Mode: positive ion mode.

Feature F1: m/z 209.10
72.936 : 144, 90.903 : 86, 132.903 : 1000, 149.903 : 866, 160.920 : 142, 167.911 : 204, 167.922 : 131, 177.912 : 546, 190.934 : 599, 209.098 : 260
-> Likely inorganic or metal-containing ion. Confidence 0.80. Retention 2.5 min.

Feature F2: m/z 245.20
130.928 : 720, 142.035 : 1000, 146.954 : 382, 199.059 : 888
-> Likely inorganic or metal-containing ion. A better scan would help confirm this. Confidence 0.78. Retention 2.5 min.

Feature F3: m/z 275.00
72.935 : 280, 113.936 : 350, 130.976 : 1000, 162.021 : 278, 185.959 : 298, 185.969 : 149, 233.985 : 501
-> Likely inorganic or metal-containing ion. A better scan would help confirm this. Confidence 0.78. Retention 2.5 min.

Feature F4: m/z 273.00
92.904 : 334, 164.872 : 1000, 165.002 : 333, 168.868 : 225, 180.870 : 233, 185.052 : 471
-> Likely inorganic or metal-containing ion. A better scan would help confirm this. Confidence 0.78. Retention 2.5 min.

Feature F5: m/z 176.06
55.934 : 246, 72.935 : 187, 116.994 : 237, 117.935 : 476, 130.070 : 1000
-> Likely inorganic or metal-containing ion. A better scan would help confirm this. Confidence 0.78. Retention 2.5 min.

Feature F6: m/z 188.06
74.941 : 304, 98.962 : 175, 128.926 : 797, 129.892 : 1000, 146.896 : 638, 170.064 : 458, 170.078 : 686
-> Likely inorganic or metal-containing ion. A better scan would help confirm this. Confidence 0.78. Retention 2.5 min.

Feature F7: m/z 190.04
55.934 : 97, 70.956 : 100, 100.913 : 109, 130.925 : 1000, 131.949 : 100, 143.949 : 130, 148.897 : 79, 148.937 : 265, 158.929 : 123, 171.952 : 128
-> Likely inorganic or metal-containing ion. Confidence 0.80. Retention 2.5 min.

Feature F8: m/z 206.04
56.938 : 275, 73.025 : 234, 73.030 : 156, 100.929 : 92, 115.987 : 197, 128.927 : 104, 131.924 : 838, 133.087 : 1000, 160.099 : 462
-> Likely inorganic or metal-containing ion. A better scan would help confirm this. Confidence 0.78. Retention 2.5 min.

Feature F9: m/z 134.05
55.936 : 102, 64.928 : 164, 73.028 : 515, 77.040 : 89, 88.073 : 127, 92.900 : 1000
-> Likely inorganic or metal-containing ion. A better scan would help confirm this. Confidence 0.78. Retention 2.5 min.

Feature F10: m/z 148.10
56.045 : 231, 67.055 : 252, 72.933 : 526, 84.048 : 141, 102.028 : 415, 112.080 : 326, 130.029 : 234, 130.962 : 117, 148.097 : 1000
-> Likely inorganic or metal-containing ion. A better scan would help confirm this. Confidence 0.75. Retention 2.5 min.

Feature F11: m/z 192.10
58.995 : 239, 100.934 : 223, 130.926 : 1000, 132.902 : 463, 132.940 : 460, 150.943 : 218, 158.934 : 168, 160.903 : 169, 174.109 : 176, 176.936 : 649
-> Likely inorganic or metal-containing ion. Confidence 0.80. Retention 2.5 min.

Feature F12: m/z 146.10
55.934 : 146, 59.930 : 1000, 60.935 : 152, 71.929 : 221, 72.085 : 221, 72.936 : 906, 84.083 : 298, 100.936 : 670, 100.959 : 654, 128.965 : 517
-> Likely inorganic or metal-containing ion. Confidence 0.80. Retention 2.5 min.

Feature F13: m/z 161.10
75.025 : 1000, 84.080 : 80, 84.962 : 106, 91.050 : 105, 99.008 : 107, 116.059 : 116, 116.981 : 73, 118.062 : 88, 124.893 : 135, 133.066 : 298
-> Likely inorganic or metal-containing ion. A better scan would help confirm this. Confidence 0.78. The spectrum may be mixed. Retention 2.5 min.

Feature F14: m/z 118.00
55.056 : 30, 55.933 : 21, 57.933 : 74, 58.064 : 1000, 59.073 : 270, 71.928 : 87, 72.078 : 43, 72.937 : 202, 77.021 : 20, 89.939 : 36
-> Likely inorganic or metal-containing ion. A better scan would help confirm this. Confidence 0.78. Retention 2.5 min.

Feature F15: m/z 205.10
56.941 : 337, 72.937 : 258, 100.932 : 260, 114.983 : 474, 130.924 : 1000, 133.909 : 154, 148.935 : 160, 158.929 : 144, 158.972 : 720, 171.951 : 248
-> Likely inorganic or metal-containing ion. Confidence 0.80. Retention 2.5 min.

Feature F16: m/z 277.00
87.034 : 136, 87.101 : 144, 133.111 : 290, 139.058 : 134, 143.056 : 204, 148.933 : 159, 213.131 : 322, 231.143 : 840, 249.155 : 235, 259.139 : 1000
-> Likely inorganic or metal-containing ion. A better scan would help confirm this. Confidence 0.78. Retention 2.5 min.

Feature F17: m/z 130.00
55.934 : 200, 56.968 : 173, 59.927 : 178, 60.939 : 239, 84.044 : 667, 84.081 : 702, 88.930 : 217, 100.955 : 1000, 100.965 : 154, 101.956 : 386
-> Likely inorganic or metal-containing ion. Confidence 0.80. Retention 2.5 min.

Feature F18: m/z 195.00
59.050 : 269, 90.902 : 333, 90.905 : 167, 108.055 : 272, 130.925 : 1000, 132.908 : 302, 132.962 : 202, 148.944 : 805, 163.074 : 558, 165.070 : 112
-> Likely inorganic or metal-containing ion. A better scan would help confirm this. Confidence 0.78. Retention 2.5 min.

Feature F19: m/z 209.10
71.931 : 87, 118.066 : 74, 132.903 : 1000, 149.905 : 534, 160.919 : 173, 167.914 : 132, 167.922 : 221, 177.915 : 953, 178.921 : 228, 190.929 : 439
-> Likely inorganic or metal-containing ion. Confidence 0.80. Retention 2.5 min.

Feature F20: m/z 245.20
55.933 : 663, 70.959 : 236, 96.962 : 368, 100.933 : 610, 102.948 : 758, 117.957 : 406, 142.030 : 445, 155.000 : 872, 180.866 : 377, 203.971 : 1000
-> Likely inorganic or metal-containing ion. A better scan would help confirm this. Confidence 0.78. Retention 2.5 min.

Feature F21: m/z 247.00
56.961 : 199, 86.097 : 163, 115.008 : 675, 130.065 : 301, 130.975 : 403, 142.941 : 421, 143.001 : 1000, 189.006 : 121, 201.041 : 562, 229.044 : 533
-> Likely inorganic or metal-containing ion. A better scan would help confirm this. Confidence 0.78. Retention 2.5 min.

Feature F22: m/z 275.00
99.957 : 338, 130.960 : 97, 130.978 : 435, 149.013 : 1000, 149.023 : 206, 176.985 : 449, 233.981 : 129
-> Likely inorganic or metal-containing ion. A better scan would help confirm this. Confidence 0.78. Retention 2.5 min.

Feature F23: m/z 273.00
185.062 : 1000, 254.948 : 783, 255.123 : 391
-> Likely inorganic or metal-containing ion. A better scan would help confirm this. Confidence 0.78. Retention 2.5 min.

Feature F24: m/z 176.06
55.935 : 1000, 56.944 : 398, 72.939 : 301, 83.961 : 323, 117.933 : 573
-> Likely inorganic or metal-containing ion. A better scan would help confirm this. Confidence 0.78. Retention 2.5 min.

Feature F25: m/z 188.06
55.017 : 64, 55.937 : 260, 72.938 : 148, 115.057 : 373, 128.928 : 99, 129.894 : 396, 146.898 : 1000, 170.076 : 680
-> Likely inorganic or metal-containing ion. A better scan would help confirm this. Confidence 0.78. Retention 2.5 min.

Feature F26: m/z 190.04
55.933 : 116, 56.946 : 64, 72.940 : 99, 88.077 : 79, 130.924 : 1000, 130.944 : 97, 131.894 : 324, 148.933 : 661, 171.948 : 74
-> Likely inorganic or metal-containing ion. A better scan would help confirm this. Confidence 0.78. Retention 2.5 min.

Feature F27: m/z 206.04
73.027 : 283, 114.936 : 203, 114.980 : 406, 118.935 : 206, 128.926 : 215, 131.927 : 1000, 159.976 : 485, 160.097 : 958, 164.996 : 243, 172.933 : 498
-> Likely inorganic or metal-containing ion. A better scan would help confirm this. Confidence 0.78. Retention 2.5 min.

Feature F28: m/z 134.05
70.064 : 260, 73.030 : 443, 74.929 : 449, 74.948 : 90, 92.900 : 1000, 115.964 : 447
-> Likely inorganic or metal-containing ion. Confidence 0.80. Retention 2.5 min.

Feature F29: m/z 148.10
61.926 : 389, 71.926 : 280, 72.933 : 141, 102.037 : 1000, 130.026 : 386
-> Likely inorganic or metal-containing ion. A better scan would help confirm this. Confidence 0.78. The spectrum may be mixed. Retention 2.5 min.

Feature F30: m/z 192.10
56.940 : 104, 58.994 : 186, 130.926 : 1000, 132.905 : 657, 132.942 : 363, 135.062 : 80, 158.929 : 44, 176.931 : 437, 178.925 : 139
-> Likely inorganic or metal-containing ion. Confidence 0.80. Retention 2.5 min.

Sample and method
Organism: Mus musculus
MS platform: ABI Sciex 5600 TripleTOF
Preparation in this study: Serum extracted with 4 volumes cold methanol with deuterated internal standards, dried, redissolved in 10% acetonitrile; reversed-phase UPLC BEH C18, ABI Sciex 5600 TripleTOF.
This injection: genotype: Ahr heterozygous (Ahr+/-); material: serum; treatment: none (chow diet); chromatography: Reversed phase; ACQUITY UPLC BEH C18 (100 x 2.1mm,1.7um)
Data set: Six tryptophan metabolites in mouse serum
